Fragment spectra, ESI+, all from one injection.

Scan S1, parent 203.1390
180.0411,8
156.9996,8
138.9891,19
138.0301,21
137.0293,14
134.9960,9
120.9786,12
120.0196,17
119.0187,13
102.9681,8
98.9754,8
86.0962,100 C5H12N+
60.0446,11 C2H6NO+
56.9650,9
Annotation?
Likely formula C9H18N2O3 ([M+H]+, ion C9H19N2O3+). Class: Carboxylic acids and derivatives. Collision energy 27.5.
Chance of each structure for C9H18N2O3 [M+H]+: Leu-ala, CC(C)CC(N)C(=O)NC(C)C(=O)O, p=0.07; Ala-Leu, CC(C)CC(NC(=O)C(C)N)C(=O)O, p=0.03; other, p=0.90

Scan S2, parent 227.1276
195.1010,30 C11H15O3+ (loss of CH4O)
169.0858,33 C9H13O3+ (loss of C3H6O)
153.0905,43 C9H13O2+ (loss of C3H6O2)
111.0803,76 C7H11O+
111.0437,30 C6H7O2+
109.0645,31 C7H9O+
107.0853,61 C8H11+
100.1118,100
95.0492,40 C6H7O+
91.0538,32 C7H7+
83.0855,50 C6H11+
83.0489,28 C5H7O+
81.0697,33 C6H9+
55.0544,34 C4H7+
Which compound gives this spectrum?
Likely formula C12H18O4 ([M+H]+, ion C12H19O4+). Collision energy 27.5.

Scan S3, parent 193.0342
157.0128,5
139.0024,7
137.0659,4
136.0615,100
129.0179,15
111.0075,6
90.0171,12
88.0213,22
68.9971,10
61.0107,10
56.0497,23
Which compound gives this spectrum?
Tentative composition C6H9O7+. The call may need more than this one scan. Much of the strong signal is not assigned to this ion. Collision energy 27.5.

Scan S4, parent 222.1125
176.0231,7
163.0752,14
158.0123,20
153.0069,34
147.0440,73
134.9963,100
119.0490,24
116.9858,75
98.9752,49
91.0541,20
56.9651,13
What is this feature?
Tentative composition C12H16NO3+. Collision energy 27.5.

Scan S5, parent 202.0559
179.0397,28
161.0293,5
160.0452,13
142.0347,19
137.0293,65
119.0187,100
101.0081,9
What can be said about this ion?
Precursor loses C2H2O to 160.0452, C2H4O2 to 142.0347. Collision energy 27.5.

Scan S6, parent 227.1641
135.1162,6 C10H15+ (loss of C3H8O3)
121.0158,8
107.0854,7 C8H11+
100.1118,10
95.0853,14 C7H11+
93.0698,15 C7H9+
91.0539,5 C7H7+
81.0698,23 C6H9+
79.0542,11 C6H7+
71.0491,100 C4H7O+
69.0698,4 C5H9+
67.0543,20 C5H7+
56.9651,9
55.0546,9 C4H7+
Best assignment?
Tentatively the lipid FA 12:2;O methyl ester (C13H22O3, [M+H]+). Collision energy 27.5.

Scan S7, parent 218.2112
218.2111,100 C12H28NO2+ (precursor)
200.2004,11 C12H26NO+ (loss of H2O)
106.0861,12 C4H12NO2+
102.0911,8 C5H12NO+
92.1075,4
88.0755,29 C4H10NO+
71.0854,8 C5H11+
70.0651,24 C4H8N+
57.0701,12 C4H9+
Annotation?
[M+H]+ of C12H27NO2; best candidate, uncertain: 2-[2-hydroxyethyl(octyl)amino]ethanol, CCCCCCCCN(CCO)CCO. Class: Organonitrogen compounds. Collision energy 27.5.
Chance of each structure: 2-[2-hydroxyethyl(octyl)amino]ethanol, CCCCCCCCN(CCO)CCO as [M+H]+, p=0.60; Dodecanoic acid, CCCCCCCCCCCC(=O)O as [M+NH4]+, p=0.07; other, p=0.33

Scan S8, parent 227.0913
227.0911,13 C11H15O5+ (precursor)
209.0807,12 C11H13O4+ (loss of H2O)
181.0493,100 C9H9O4+ (loss of C2H6O)
171.0647,12 C8H11O4+ (loss of C3H4O)
155.0700,27 C8H11O3+ (loss of C3H4O2)
140.0466,47 C7H8O3+•
123.0438,6 C7H7O2+
110.0364,5
100.1118,12
95.0490,8 C6H7O+
85.0283,6 C4H5O2+
73.0283,30 C3H5O2+
67.0543,5 C5H7+
65.0387,8 C5H5+
Which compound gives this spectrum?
[M+H]+ of C11H14O5; best candidate, uncertain: COc1cc(C(=O)CCO)cc(OC)c1O. Collision energy 27.5.
Chance of each structure for C11H14O5 [M+H]+: COc1cc(C(=O)CCO)cc(OC)c1O, p=0.67; other, p=0.33

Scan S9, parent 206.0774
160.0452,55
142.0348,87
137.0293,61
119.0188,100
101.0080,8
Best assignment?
Probably not a sample metabolite as such: magnesium adduct ion, MgC8H12N3O2+. Collision energy 27.5.

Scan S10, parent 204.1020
204.1019,37 C12H14NO2+ (precursor)
181.0268,9
147.0439,100 C9H7O2+ (loss of C3H7N)
139.0271,6
139.0178,4
138.9892,9
121.0162,8
120.9787,8
119.0490,11 C8H7O+ (loss of C4H7NO)
102.9680,7
97.0283,5 C5H5O2+
85.0283,5 C4H5O2+
60.0446,22 C2H6NO+
56.9651,5
Best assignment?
Likely formula C12H13NO2 ([M+H]+, ion C12H14NO2+). Collision energy 27.5.

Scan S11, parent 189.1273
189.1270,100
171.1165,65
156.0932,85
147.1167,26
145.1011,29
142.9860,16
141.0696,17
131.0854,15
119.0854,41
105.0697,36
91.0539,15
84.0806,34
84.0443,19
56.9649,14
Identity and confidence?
Precursor loses H2O to 171.1165, C2H2O to 147.1167. Small ions: 171.1165 C13H15+, 147.1167 C11H15+, 145.1011 C11H13+, 131.0854 C10H11+, 119.0854 C9H11+, 105.0697 C8H9+, 91.0539 C7H7+. Commonly read as 91.0539 (benzyl or tropylium), though other structures fit. Collision energy 27.5.

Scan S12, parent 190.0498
190.0495,21 C10H8NO3+ (precursor)
162.0546,100 C9H8NO2+ (loss of CO)
What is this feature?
[M+H]+ of C10H7NO3; best candidate, uncertain: Kynurenic acid, O=C(O)c1cc(=O)c2ccccc2[nH]1. Collision energy 27.5.
Chance of each structure for C10H7NO3 [M+H]+: Kynurenic acid, O=C(O)c1cc(=O)c2ccccc2[nH]1, p=0.65; 8-hydroxy-2-quinolinecarboxylic acid, O=C(O)c1ccc2cccc(O)c2n1, p=0.05; other, p=0.30

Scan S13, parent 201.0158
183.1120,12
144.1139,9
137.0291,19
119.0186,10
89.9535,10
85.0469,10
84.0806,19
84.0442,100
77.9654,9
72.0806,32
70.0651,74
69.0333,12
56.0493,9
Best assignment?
Small ions: 84.0442 C4H6NO+, 56.0493 C3H6N+. Commonly read as 84.0442 (glutamate or glutamine fragment), though other structures fit. Collision energy 27.5.

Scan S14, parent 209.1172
209.1163,25 C12H17O3+ (precursor)
149.0959,56 C10H13O+ (loss of C2H4O2)
145.1010,34 C11H13+ (loss of CH2O2 + H2O)
131.0853,100 C10H11+ (loss of C2H6O3)
121.1010,26 C9H13+ (loss of C3H4O3)
121.0645,32 C8H9O+ (loss of C4H8O2)
107.0854,65 C8H11+
107.0490,22 C7H7O+
105.0697,30 C8H9+
93.0698,42 C7H9+
91.0540,40 C7H7+
79.0542,56 C6H7+
71.0491,26 C4H7O+
69.0699,18 C5H9+
What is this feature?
Tentatively 12-hydroxyjasmonic acid, O=C(O)CC1CCC(=O)C1CC=CCCO or a related isomer (C12H18O4, [M+H-H2O]+). Collision energy 27.5.
Chance of each structure for C12H18O4 [M+H-H2O]+: 12-hydroxyjasmonic acid, O=C(O)CC1CCC(=O)C1CC=CCCO, p=0.22; 4'-hydroxyjasmonic acid, CC(O)C=CCC1C(=O)CCC1CC(=O)O, p=0.06; other, p=0.72

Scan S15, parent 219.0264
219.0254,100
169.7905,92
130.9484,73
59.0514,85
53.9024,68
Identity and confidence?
Reads as inorganic or metal-containing ion. Collision energy 27.5.

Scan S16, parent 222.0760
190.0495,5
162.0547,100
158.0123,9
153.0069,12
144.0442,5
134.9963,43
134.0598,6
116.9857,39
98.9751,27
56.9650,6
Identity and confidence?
Likely formula C11H11NO4 ([M+H]+, ion C11H12NO4+). Collision energy 27.5.

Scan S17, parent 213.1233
213.1228,10 C10H17N2O3+ (precursor)
136.0616,4
116.0704,11 C5H10NO2+ (loss of C5H7NO)
70.0650,100 C4H8N+
Annotation?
Likely formula C10H16N2O3 ([M+H]+, ion C10H17N2O3+). Collision energy 27.5.
Chance of each structure for C10H16N2O3 [M+H]+: Pro-Pro, O=C(O)C1CCCN1C(=O)C1CCCN1, p=0.35; other, p=0.65

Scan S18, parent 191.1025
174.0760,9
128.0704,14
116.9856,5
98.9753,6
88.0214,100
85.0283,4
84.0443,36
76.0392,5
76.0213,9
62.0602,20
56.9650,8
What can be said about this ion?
Likely formula C7H14N2O4 ([M+H]+, ion C7H15N2O4+). Much of the strong signal is not assigned to this ion. Collision energy 27.5.

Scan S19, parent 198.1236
198.1235,6 C9H16N3O2+ (precursor)
154.1335,15 C8H16N3+ (loss of CO2)
95.0601,100 C5H7N2+
68.0494,7 C4H6N+
60.0809,18 C3H10N+ protonated trimethylamine
Identity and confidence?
[M+H]+ of C9H15N3O2, probably Hercynine, C[N+](C)(C)C(Cc1cnc[nH]1)C(=O)[O-]. Class: Carboxylic acids and derivatives. Collision energy 27.5.
Chance of each structure for C9H15N3O2 [M+H]+: Hercynine, C[N+](C)(C)C(Cc1cnc[nH]1)C(=O)[O-], p=0.71; other, p=0.29

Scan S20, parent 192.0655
146.0600,100 C9H8NO+ (loss of CH2O2)
132.0442,5 C8H6NO+ (loss of C2H4O2)
128.0492,6 C9H6N+ (loss of CH2O2 + H2O)
Annotation?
[M+H]+ of C10H9NO3, probably (2-oxo-2,3-dihydro-1H-indol-3-yl)acetic acid, O=C(O)CC1C(O)=Nc2ccccc21. Class: Indoles and derivatives. Collision energy 27.5.
Chance of each structure for C10H9NO3 [M+H]+: (2-oxo-2,3-dihydro-1H-indol-3-yl)acetic acid, O=C(O)CC1C(O)=Nc2ccccc21, p=0.74; other, p=0.26

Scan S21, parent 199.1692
116.9718,8
111.1167,30 C8H15+ (loss of C4H8O2)
83.0854,4 C6H11+
69.0699,100 C5H9+
55.0545,15 C4H7+
Identity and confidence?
Likely formula C12H22O2 ([M+H]+, ion C12H23O2+). Collision energy 27.5.

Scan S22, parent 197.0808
197.0807,4 C10H13O4+ (precursor)
179.0699,12 C10H11O3+ (loss of H2O)
173.9845,10
151.0388,100 C8H7O3+ (loss of C2H6O)
150.9687,25
141.0544,7 C7H9O3+ (loss of C3H4O)
132.9580,8
129.9948,4
125.0595,10 C7H9O2+ (loss of C3H4O2)
111.9840,5
73.0283,12 C3H5O2+
72.9370,5
70.9577,8
Annotation?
[M+H]+ of C10H12O4; best candidate, uncertain: beta-Hydroxypropiovanillone, COc1cc(C(=O)CCO)ccc1O. Class: Organooxygen compounds. Collision energy 27.5.
Chance of each structure for C10H12O4 [M+H]+: beta-Hydroxypropiovanillone, COc1cc(C(=O)CCO)ccc1O, p=0.62; other, p=0.38

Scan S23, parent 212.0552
194.0445,52 C9H8NO4+ (loss of H2O)
166.0496,89 C8H8NO3+ (loss of CH2O2)
151.0263,17 C7H5NO3+•
149.0470,24 C8H7NO2+•
138.0546,18 C7H8NO2+ (loss of C2H2O3)
123.0438,17 C7H7O2+ (loss of C2H3NO3)
122.0598,20 C7H8NO+ (loss of C2H2O4)
110.0599,100 C6H8NO+
107.0363,12 C6H5NO+•
95.0489,57 C6H7O+
95.0364,23 C5H5NO+•
67.0541,4 C5H7+
67.0416,4
65.0386,7 C5H5+
What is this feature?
[M+H]+ of C9H9NO5, probably DIMBOA, COc1ccc2c(c1)OC(O)C(=O)N2O. Class: Benzoxazines. Collision energy 27.5.
Chance of each structure for C9H9NO5 [M+H]+: DIMBOA, COc1ccc2c(c1)OC(O)C(=O)N2O, p=0.78; other, p=0.22

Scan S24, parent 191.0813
191.0811,9 C10H11N2O2+ (precursor)
174.0547,19 C10H8NO2+ (loss of NH3)
173.0706,14 C10H9N2O+ (loss of H2O)
167.0225,16
162.0547,100 C9H8NO2+ (loss of CH3N)
149.0120,23
146.0599,29 C9H8NO+ (loss of CH3NO)
134.9961,9
134.0598,22 C8H8NO+ (loss of C2H3NO)
118.0649,6 C8H8N+ (loss of C2H3NO2)
116.9857,11
98.9751,9
88.0213,6
56.9650,35
What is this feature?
Tentative composition C10H11N2O2+. The call may need more than this one scan. Collision energy 27.5.

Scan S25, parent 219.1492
219.1488,8 C13H19N2O+ (precursor)
202.1223,20 C13H16NO+ (loss of NH3)
131.0489,100 C9H7O+ (loss of C4H12N2)
103.0540,28 C8H7+
72.0807,11 C4H10N+
Identity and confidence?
[M+H]+ of C13H18N2O; best candidate, uncertain: Cinnamoyl putrescin, NCCCCNC(=O)C=Cc1ccccc1. Collision energy 27.5.
Chance of each structure for C13H18N2O [M+H]+: Cinnamoyl putrescin, NCCCCNC(=O)C=Cc1ccccc1, p=0.67; other, p=0.33

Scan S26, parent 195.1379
163.0387,100
107.0856,28 C8H11+ (loss of C4H8O2)
95.0852,40 C7H11+
95.0490,24 C6H7O+
93.0697,55 C7H9+
91.0542,45 C7H7+
83.0491,26 C5H7O+
81.0698,98 C6H9+
81.0334,22 C5H5O+
79.0541,71 C6H7+
71.9518,38
69.0698,23 C5H9+
67.0543,77 C5H7+
55.0546,35 C4H7+
What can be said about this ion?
Composition C12H19O2+; not identified further. Collision energy 27.5.

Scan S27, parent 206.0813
174.0547,5 C10H8NO2+ (loss of CH4O)
146.0599,100 C9H8NO+ (loss of C2H4O2)
132.0442,4 C8H6NO+ (loss of C3H6O2)
128.0492,5 C9H6N+ (loss of C2H6O3)
What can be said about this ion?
[M+H]+ of C11H11NO3; best candidate, uncertain: Methyl oxindole-3-acetate, COC(=O)CC1C(=O)Nc2ccccc21. Class: Indoles and derivatives. Collision energy 27.5.
Chance of each structure for C11H11NO3 [M+H]+: Methyl oxindole-3-acetate, COC(=O)CC1C(=O)Nc2ccccc21, p=0.67; 2-(4-oxo-2,3-dihydro-1H-quinolin-2-yl)acetic acid, O=C(O)CC1CC(=O)c2ccccc2N1, p=0.04; other, p=0.29

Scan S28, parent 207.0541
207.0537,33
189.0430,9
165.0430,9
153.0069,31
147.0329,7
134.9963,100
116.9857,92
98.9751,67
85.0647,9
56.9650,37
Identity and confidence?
Probably not a sample metabolite as such: calcium adduct ion, CaC6H15O5+. Collision energy 27.5.

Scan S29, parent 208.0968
208.0965,19 C11H14NO3+ (precursor)
177.0544,100 C10H9O3+ (loss of CH5N)
163.0385,8 C9H7O3+ (loss of C2H7N)
162.0546,6 C9H8NO2+ (loss of C2H6O)
151.0750,5 C9H11O2+ (loss of C2H3NO)
149.0597,17 C9H9O2+ (loss of C2H5NO)
145.0283,97 C9H5O2+ (loss of C2H9NO)
136.0517,6
135.0437,7 C8H7O2+ (loss of C3H7NO)
119.0490,5 C8H7O+ (loss of C3H7NO2)
117.0333,46 C8H5O+ (loss of C3H9NO2)
91.0540,6 C7H7+
89.0384,12 C7H5+
58.0290,14 C2H4NO+
What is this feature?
Tentatively 3-(4-hydroxy-3-methoxyphenyl)-N-methylprop-2-enamide, CNC(=O)C=Cc1ccc(O)c(OC)c1 or a related isomer (C11H13NO3, [M+H]+). Class: Cinnamic acids and derivatives. Collision energy 27.5.
Chance of each structure for C11H13NO3 [M+H]+: 3-(4-hydroxy-3-methoxyphenyl)-N-methylprop-2-enamide, CNC(=O)C=Cc1ccc(O)c(OC)c1, p=0.42; CNOc1ccc(C=CC=O)cc1OC (in silico), p=0.03; CNC(=O)C=Cc1ccc(OC)c(O)c1 (in silico), p=0.03; other, p=0.52

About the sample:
Study organism: Zea mays
Instrument: Q Exactive
Title: Reference metabolome of Zea mays, several tissues, redundant spectra removed
